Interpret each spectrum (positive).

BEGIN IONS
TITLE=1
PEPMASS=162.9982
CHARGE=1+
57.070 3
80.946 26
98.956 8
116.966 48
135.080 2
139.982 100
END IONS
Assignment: Likely inorganic or metal-containing ion. (p = 0.80). tR 2.2 min.

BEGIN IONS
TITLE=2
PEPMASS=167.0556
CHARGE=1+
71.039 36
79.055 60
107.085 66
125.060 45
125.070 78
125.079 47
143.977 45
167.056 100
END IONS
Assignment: Likely inorganic or metal-containing ion. This scan alone may not settle the call. (p = 0.77). tR 2.1 min.

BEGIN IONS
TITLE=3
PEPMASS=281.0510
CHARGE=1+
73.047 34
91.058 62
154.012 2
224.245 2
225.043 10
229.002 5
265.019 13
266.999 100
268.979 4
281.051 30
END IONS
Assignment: Likely siloxane background ion. (p = 0.95). tR 1.8 min.

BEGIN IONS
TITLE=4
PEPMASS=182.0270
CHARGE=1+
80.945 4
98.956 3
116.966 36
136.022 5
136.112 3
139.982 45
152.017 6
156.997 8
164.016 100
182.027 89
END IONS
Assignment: C8H8NO2S+; most likely C8H7NO2S as [M+H]+. No structure assigned. (p = 0.89). tR 2.1 min.
Structure candidates for C8H7NO2S [M+H]+, most likely first: 0.21 OCc1ccc(-c2nccs2)o1 (in silico); 0.79 none of these
Peak formulas, by exact mass: m/z 182.027 precursor; m/z 164.016 C8H6NOS+ loss of H2O; m/z 152.017 C7H6NOS+ loss of CH2O; m/z 136.022 C7H6NS+ loss of CH2O2

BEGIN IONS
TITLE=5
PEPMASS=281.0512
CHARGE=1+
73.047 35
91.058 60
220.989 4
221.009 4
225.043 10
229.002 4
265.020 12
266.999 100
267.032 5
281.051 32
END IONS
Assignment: Likely siloxane background ion. (p = 0.95). tR 2.0 min.

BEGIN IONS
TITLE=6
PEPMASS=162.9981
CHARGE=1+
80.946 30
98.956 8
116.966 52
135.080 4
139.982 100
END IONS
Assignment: Likely inorganic or metal-containing ion. (p = 0.80). tR 1.8 min.

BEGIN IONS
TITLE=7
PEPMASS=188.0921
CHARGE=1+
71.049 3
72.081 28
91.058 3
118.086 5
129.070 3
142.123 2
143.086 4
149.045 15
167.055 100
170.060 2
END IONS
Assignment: Likely siloxane background ion. (p = 0.95). tR 1.9 min.

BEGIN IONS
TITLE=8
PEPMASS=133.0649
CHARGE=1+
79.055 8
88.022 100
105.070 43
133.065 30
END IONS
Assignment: Composition C9H9O+; not identified further. Much of the strong signal is not assigned to this ion. tR 2.1 min.

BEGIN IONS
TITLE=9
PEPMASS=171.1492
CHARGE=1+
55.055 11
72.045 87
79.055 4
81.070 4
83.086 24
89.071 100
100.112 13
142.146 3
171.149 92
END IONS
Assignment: C9H19N2O+; most likely C9H18N2O as [M+H]+. No structure assigned. (p = 0.89). tR 2.0 min.
Structure candidates for C9H18N2O [M+H]+, most likely first: 0.28 3-Cyclohexyl-1,1-dimethylurea, CN(C)C(=O)NC1CCCCC1; 0.72 none of these
Peak formulas, by exact mass: m/z 171.149 precursor; m/z 100.112 C6H14N+ loss of C3H5NO; m/z 89.071 C3H9N2O+ loss of C6H10; m/z 83.086 C6H11+ loss of C3H8N2O; m/z 72.045 C3H6NO+ loss of C6H13N; m/z 55.055 C4H7+ loss of C5H12N2O

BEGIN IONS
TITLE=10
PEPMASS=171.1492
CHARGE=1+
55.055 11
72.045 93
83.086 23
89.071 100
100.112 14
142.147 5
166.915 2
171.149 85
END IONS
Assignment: C9H19N2O+; most likely C9H18N2O as [M+H]+. No structure assigned. (p = 0.90). tR 2.1 min.
Structure candidates for C9H18N2O [M+H]+, most likely first: 0.28 3-Cyclohexyl-1,1-dimethylurea, CN(C)C(=O)NC1CCCCC1; 0.72 none of these
Peak formulas, by exact mass: m/z 171.149 precursor; m/z 100.112 C6H14N+ loss of C3H5NO; m/z 89.071 C3H9N2O+ loss of C6H10; m/z 83.086 C6H11+ loss of C3H8N2O; m/z 72.045 C3H6NO+ loss of C6H13N; m/z 55.055 C4H7+ loss of C5H12N2O

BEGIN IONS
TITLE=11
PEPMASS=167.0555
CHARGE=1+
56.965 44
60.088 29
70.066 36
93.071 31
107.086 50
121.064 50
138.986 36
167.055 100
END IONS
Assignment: Likely inorganic or metal-containing ion. This scan alone may not settle the call. (p = 0.78). tR 1.9 min.

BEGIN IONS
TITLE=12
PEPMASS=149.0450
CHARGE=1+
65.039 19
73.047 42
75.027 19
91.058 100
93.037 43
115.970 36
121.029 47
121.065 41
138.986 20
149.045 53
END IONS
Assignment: No annotation. tR 2.0 min.

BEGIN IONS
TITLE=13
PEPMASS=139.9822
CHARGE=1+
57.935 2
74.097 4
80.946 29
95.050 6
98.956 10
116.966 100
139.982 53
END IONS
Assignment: Likely inorganic or metal-containing ion. (p = 0.80). tR 1.9 min.

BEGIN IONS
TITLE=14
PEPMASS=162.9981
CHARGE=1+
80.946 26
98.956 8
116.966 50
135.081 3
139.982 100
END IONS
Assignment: Likely inorganic or metal-containing ion. (p = 0.80). tR 1.9 min.

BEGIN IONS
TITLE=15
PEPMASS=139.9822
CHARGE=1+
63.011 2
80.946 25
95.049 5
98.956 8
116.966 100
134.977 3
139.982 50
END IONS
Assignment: Likely inorganic or metal-containing ion. (p = 0.80). tR 2.1 min.

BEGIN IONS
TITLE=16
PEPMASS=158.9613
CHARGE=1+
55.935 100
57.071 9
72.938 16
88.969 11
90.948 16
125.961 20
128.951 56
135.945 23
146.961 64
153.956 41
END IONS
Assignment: Likely inorganic or metal-containing ion. (p = 0.80). tR 1.9 min.

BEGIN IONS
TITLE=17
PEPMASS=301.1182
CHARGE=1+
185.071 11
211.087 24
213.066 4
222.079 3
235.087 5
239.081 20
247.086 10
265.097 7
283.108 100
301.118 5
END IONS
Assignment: [M+H]+ of C16H16N2O4; best candidate, uncertain: 3,4,5-trihydroxy-1-(9H-pyrido[3,4-b]indol-1-yl)pentan-1-one, O=C(CC(O)C(O)CO)c1nccc2c1[nH]c1ccccc12. Likely class: Harmala alkaloids. (p = 0.64). tR 1.8 min.
Structure candidates for C16H16N2O4 [M+H]+, most likely first: 0.64 3,4,5-trihydroxy-1-(9H-pyrido[3,4-b]indol-1-yl)pentan-1-one, O=C(CC(O)C(O)CO)c1nccc2c1[nH]c1ccccc12; 0.03 3,4,5-trihydroxy-2-(9H-pyrido[3,4-b]indol-1-yl)pentanal, O=CC(c1nccc2c1[nH]c1ccccc12)C(O)C(O)CO; 0.33 none of these
Peak formulas, by exact mass: m/z 301.118 precursor; m/z 283.108 C16H15N2O3+ loss of H2O; m/z 265.097 C16H13N2O2+ loss of 2 H2O; m/z 247.086 C16H11N2O+ loss of 3 H2O; m/z 239.081 C14H11N2O2+ loss of C2H6O2; m/z 235.087 C15H11N2O+ loss of CH6O3; m/z 213.066 C12H9N2O2+ loss of C4H8O2; m/z 211.087 C13H11N2O+ loss of C3H6O3; m/z 185.071 C11H9N2O+ loss of C5H8O3

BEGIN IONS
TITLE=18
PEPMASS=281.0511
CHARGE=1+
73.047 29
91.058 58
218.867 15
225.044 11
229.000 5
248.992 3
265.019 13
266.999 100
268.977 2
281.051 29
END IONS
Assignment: Likely siloxane background ion. (p = 0.95). tR 2.1 min.

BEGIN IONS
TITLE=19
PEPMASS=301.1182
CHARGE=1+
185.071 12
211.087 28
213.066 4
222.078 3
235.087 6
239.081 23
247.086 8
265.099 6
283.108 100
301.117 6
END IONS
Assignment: [M+H]+ of C16H16N2O4; best candidate, uncertain: 3,4,5-trihydroxy-1-(9H-pyrido[3,4-b]indol-1-yl)pentan-1-one, O=C(CC(O)C(O)CO)c1nccc2c1[nH]c1ccccc12. Likely class: Harmala alkaloids. (p = 0.64). tR 2.0 min.
Structure candidates for C16H16N2O4 [M+H]+, most likely first: 0.64 3,4,5-trihydroxy-1-(9H-pyrido[3,4-b]indol-1-yl)pentan-1-one, O=C(CC(O)C(O)CO)c1nccc2c1[nH]c1ccccc12; 0.03 3,4,5-trihydroxy-2-(9H-pyrido[3,4-b]indol-1-yl)pentanal, O=CC(c1nccc2c1[nH]c1ccccc12)C(O)C(O)CO; 0.33 none of these
Peak formulas, by exact mass: m/z 301.117 precursor; m/z 283.108 C16H15N2O3+ loss of H2O; m/z 239.081 C14H11N2O2+ loss of C2H6O2; m/z 235.087 C15H11N2O+ loss of CH6O3; m/z 213.066 C12H9N2O2+ loss of C4H8O2; m/z 211.087 C13H11N2O+ loss of C3H6O3; m/z 185.071 C11H9N2O+ loss of C5H8O3

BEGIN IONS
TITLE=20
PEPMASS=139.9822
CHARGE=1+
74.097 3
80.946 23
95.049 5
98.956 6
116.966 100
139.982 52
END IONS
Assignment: Likely inorganic or metal-containing ion. (p = 0.80). tR 2.2 min.

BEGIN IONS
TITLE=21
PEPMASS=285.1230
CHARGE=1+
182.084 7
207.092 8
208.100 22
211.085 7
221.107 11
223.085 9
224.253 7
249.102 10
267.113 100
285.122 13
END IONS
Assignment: [M+H]+ of C16H16N2O3; a weak lead is Fusarindole D, O=C(CCC(O)CO)c1nccc2c1[nH]c1ccccc12 or something close to it. Likely class: Harmala alkaloids. (p = 0.51). tR 1.8 min.
Structure candidates for C16H16N2O3 [M+H]+, most likely first: 0.31 Fusarindole D, O=C(CCC(O)CO)c1nccc2c1[nH]c1ccccc12; 0.08 Fusarindole E, O=C(c1nccc2c1[nH]c1ccccc12)C(O)CCCO; 0.03 CC(O)C(O)CC(=O)c1nccc2c1[nH]c1ccccc12 (in silico); 0.58 none of these
Peak formulas, by exact mass: m/z 285.122 precursor; m/z 267.113 C16H15N2O2+ loss of H2O; m/z 249.102 C16H13N2O+ loss of 2 H2O; m/z 221.107 C15H13N2+ loss of CH2O2 + H2O; m/z 208.100 C14H12N2+•; m/z 207.092 C14H11N2+ loss of C2H6O3

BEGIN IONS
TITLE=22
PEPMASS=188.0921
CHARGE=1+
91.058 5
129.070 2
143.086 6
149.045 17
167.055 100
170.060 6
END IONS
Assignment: Likely siloxane background ion. (p = 0.95). tR 2.0 min.

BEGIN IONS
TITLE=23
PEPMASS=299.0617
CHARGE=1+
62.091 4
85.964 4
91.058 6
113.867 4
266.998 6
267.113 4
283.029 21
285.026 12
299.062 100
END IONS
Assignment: Likely metal adduct ion. (p = 0.52). tR 1.9 min.

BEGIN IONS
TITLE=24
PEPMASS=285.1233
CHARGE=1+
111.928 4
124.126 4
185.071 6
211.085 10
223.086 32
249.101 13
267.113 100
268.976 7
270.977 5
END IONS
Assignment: [M+H]+ of C16H16N2O3; a weak lead is Fusarindole D, O=C(CCC(O)CO)c1nccc2c1[nH]c1ccccc12 or something close to it. Likely class: Harmala alkaloids. (p = 0.51). tR 2.1 min.
Structure candidates for C16H16N2O3 [M+H]+, most likely first: 0.31 Fusarindole D, O=C(CCC(O)CO)c1nccc2c1[nH]c1ccccc12; 0.08 Fusarindole E, O=C(c1nccc2c1[nH]c1ccccc12)C(O)CCCO; 0.03 CC(O)C(O)CC(=O)c1nccc2c1[nH]c1ccccc12 (in silico); 0.58 none of these
Peak formulas, by exact mass: m/z 267.113 C16H15N2O2+ loss of H2O; m/z 223.086 C14H11N2O+ loss of C2H6O2; m/z 185.071 C11H9N2O+ loss of C5H8O2

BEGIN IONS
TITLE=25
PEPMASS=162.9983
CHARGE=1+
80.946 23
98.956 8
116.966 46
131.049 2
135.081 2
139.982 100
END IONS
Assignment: Likely inorganic or metal-containing ion. (p = 0.80). tR 2.0 min.

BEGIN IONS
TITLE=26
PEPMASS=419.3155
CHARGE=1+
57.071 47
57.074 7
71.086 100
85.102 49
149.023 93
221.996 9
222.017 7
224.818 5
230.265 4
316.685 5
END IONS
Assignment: C26H43O4+; most likely C26H42O4 as [M+H]+. No structure assigned. Likely class: Benzene and substituted derivatives. (p = 0.97). tR 2.0 min.
Structure candidates for C26H42O4 [M+H]+, most likely first: 0.30 Diisononyl phthalate, CC(C)CCCCCCOC(=O)c1ccccc1C(=O)OCCCCCCC(C)C; 0.05 Bis(3,5,5-trimethylhexyl) phthalate, CC(CCOC(=O)c1ccccc1C(=O)OCCC(C)CC(C)(C)C)CC(C)(C)C; 0.03 bis(2,4-dimethylheptyl) benzene-1,2-dicarboxylate, CCCC(C)CC(C)COC(=O)c1ccccc1C(=O)OCC(C)CC(C)CCC; 0.62 none of these
Peak formulas, by exact mass: m/z 149.023 C8H5O3+; m/z 85.102 C6H13+; m/z 71.086 C5H11+; m/z 57.071 C4H9+

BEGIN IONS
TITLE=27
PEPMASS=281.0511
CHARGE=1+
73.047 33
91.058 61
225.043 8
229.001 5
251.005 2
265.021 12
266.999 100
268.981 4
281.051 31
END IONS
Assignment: Likely siloxane background ion. (p = 0.95). tR 1.9 min.

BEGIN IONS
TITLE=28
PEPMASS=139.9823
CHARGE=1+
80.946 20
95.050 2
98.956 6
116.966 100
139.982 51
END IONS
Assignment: Likely inorganic or metal-containing ion. (p = 0.80). tR 2.0 min.

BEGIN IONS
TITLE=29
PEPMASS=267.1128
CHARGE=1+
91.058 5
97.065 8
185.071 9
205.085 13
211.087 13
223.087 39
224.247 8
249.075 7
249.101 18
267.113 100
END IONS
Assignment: C16H15N2O2+; most likely C16H14N2O2 as [M+H]+. No structure assigned. tR 2.0 min.

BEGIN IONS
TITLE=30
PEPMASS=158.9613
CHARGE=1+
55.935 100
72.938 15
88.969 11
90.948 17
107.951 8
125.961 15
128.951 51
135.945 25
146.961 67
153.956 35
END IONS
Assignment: Likely inorganic or metal-containing ion. (p = 0.80). tR 2.1 min.

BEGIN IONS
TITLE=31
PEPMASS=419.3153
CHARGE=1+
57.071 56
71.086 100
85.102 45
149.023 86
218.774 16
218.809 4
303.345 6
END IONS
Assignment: C26H43O4+; most likely C26H42O4 as [M+H]+. No structure assigned. Likely class: Benzene and substituted derivatives. (p = 0.97). tR 1.8 min.
Structure candidates for C26H42O4 [M+H]+, most likely first: 0.30 Diisononyl phthalate, CC(C)CCCCCCOC(=O)c1ccccc1C(=O)OCCCCCCC(C)C; 0.05 Bis(3,5,5-trimethylhexyl) phthalate, CC(CCOC(=O)c1ccccc1C(=O)OCCC(C)CC(C)(C)C)CC(C)(C)C; 0.03 bis(2,4-dimethylheptyl) benzene-1,2-dicarboxylate, CCCC(C)CC(C)COC(=O)c1ccccc1C(=O)OCC(C)CC(C)CCC; 0.62 none of these
Peak formulas, by exact mass: m/z 149.023 C8H5O3+; m/z 85.102 C6H13+; m/z 71.086 C5H11+; m/z 57.071 C4H9+

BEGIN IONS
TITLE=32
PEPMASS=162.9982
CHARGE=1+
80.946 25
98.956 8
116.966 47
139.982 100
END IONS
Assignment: Likely inorganic or metal-containing ion. (p = 0.80). tR 2.1 min.

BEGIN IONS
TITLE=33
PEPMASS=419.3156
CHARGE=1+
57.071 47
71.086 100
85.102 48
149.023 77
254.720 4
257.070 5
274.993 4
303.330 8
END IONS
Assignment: C26H43O4+; most likely C26H42O4 as [M+H]+. No structure assigned. Likely class: Benzene and substituted derivatives. (p = 0.97). tR 2.1 min.
Structure candidates for C26H42O4 [M+H]+, most likely first: 0.30 Diisononyl phthalate, CC(C)CCCCCCOC(=O)c1ccccc1C(=O)OCCCCCCC(C)C; 0.05 Bis(3,5,5-trimethylhexyl) phthalate, CC(CCOC(=O)c1ccccc1C(=O)OCCC(C)CC(C)(C)C)CC(C)(C)C; 0.03 bis(2,4-dimethylheptyl) benzene-1,2-dicarboxylate, CCCC(C)CC(C)COC(=O)c1ccccc1C(=O)OCC(C)CC(C)CCC; 0.62 none of these
Peak formulas, by exact mass: m/z 149.023 C8H5O3+; m/z 85.102 C6H13+; m/z 71.086 C5H11+; m/z 57.071 C4H9+

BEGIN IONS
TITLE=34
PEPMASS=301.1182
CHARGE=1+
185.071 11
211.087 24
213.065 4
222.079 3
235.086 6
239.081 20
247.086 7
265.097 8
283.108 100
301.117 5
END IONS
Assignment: [M+H]+ of C16H16N2O4; best candidate, uncertain: 3,4,5-trihydroxy-1-(9H-pyrido[3,4-b]indol-1-yl)pentan-1-one, O=C(CC(O)C(O)CO)c1nccc2c1[nH]c1ccccc12. Likely class: Harmala alkaloids. (p = 0.64). tR 1.9 min.
Structure candidates for C16H16N2O4 [M+H]+, most likely first: 0.64 3,4,5-trihydroxy-1-(9H-pyrido[3,4-b]indol-1-yl)pentan-1-one, O=C(CC(O)C(O)CO)c1nccc2c1[nH]c1ccccc12; 0.03 3,4,5-trihydroxy-2-(9H-pyrido[3,4-b]indol-1-yl)pentanal, O=CC(c1nccc2c1[nH]c1ccccc12)C(O)C(O)CO; 0.33 none of these
Peak formulas, by exact mass: m/z 301.117 precursor; m/z 283.108 C16H15N2O3+ loss of H2O; m/z 265.097 C16H13N2O2+ loss of 2 H2O; m/z 247.086 C16H11N2O+ loss of 3 H2O; m/z 239.081 C14H11N2O2+ loss of C2H6O2; m/z 235.086 C15H11N2O+ loss of CH6O3; m/z 213.065 C12H9N2O2+ loss of C4H8O2; m/z 211.087 C13H11N2O+ loss of C3H6O3; m/z 185.071 C11H9N2O+ loss of C5H8O3

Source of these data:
The study covers: Botrytis cinerea, Bacillus subtilis
Mass spectrometer: Q Exactive HF
Method: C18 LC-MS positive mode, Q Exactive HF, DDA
Study: Botrytis-Bacillus - Interaction
Keywords: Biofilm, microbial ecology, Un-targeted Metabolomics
